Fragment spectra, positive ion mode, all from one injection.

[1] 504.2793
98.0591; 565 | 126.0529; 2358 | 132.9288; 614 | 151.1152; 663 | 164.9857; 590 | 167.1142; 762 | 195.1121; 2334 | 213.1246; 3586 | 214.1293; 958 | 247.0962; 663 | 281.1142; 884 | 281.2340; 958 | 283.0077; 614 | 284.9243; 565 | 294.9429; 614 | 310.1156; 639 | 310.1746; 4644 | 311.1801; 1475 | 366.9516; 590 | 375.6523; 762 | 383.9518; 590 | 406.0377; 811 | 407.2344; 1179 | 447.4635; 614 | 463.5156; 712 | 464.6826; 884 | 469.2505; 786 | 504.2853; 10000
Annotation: Ion formula probably C25H38N5O6+. This scan alone may not settle the call. It comes off at 77 s.

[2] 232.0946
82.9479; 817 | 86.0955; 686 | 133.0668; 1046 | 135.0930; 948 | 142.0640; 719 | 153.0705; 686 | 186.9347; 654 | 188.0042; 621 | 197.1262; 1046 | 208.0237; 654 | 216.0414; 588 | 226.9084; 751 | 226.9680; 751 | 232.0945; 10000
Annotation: Ion formula C11H15NNaO3+; adduct and structure open. Another ion of the same compound would help confirm this. It comes off at 179 s.

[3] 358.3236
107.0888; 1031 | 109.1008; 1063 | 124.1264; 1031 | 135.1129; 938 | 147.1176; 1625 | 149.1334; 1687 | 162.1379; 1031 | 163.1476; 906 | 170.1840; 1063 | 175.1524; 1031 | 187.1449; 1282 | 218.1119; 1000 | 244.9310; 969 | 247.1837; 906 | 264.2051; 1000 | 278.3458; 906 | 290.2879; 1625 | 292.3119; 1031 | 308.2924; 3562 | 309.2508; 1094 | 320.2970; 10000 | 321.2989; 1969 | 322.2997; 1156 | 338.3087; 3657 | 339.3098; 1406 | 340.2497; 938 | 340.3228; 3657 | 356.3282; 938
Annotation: Precursor loses 2 H2O to 322.2997. Fragments with one fitting formula: 149.1334 C11H17+, 147.1176 C11H15+. Formula: undetermined. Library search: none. It comes off at 350 s.

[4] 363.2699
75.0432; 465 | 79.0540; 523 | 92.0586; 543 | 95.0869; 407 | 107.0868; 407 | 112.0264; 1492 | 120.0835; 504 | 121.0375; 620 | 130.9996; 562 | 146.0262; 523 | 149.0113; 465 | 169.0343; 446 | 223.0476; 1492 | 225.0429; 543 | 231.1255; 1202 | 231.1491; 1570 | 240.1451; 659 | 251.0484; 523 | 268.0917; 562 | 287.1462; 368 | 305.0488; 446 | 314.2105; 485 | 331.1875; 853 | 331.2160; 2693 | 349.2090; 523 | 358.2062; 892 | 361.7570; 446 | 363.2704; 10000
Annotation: Fragments with one fitting formula: 107.0868 C8H11+, 79.0540 C6H7+, 75.0432 C3H7O2+. Formula: undetermined. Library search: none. It comes off at 424 s.

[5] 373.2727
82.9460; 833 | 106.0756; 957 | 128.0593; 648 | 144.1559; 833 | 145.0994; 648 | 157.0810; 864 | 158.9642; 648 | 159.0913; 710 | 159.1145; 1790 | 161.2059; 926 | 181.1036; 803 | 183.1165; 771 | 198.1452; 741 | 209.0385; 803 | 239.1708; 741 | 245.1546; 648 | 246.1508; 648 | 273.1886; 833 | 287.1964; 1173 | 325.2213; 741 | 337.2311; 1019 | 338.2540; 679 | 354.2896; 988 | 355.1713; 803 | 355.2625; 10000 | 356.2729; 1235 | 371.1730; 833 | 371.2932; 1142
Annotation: Ion formula C24H37O3+; adduct and structure open. This scan alone may not settle the call. Confidence 0.98. It comes off at 558 s.
Annotated peaks: m/z 183.1165 C14H15+; m/z 245.1546 C16H21O2+; m/z 355.2625 C24H35O2+ (loss of H2O)

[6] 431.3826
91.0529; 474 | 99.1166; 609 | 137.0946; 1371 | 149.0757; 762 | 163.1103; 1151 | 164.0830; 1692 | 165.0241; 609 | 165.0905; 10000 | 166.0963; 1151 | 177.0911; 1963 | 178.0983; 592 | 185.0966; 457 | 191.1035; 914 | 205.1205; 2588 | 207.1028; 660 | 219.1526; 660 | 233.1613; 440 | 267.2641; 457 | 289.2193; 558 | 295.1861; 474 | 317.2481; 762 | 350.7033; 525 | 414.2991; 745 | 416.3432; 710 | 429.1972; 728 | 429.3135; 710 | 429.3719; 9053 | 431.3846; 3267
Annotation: Fragments with one fitting formula: 99.1166 C7H15+. Ranked ion formulas (unconfirmed): C24H51N2O4+ (62% of fragment height). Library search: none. It comes off at 570 s.

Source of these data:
Organism or sample type: Homo sapiens
Mass spectrometer: impact
Sample: time: day 18; material: feces; clinical group: healthy; extract: ethanol-water (9:1); method: C18 reverse phase, ESI positive, Maxis Impact HD
Title: Malawi Legume Study
Repository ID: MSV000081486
